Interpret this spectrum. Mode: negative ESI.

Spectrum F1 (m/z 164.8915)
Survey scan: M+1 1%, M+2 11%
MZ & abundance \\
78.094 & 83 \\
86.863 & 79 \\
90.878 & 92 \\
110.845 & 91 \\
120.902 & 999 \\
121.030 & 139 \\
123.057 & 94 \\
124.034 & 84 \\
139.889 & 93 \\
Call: Reads as inorganic or metal-containing ion. (p = 0.65). It comes off at 2.0 min. CE 40.

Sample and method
Organism or sample type: Homo sapiens
Instrument: Thermo Q Exactive HF-X Orbitrap
Method: reversed phase C18, negative mode
Material: monocytes (cultured cells)
Treatment: beta-glucan plus physiologic carbon sources
Run details: sample source: Cultured cells; chromatography: Reversed phase; ACQUITY UPLC BEH C18 (100 x 2.1mm,1.7um)
Data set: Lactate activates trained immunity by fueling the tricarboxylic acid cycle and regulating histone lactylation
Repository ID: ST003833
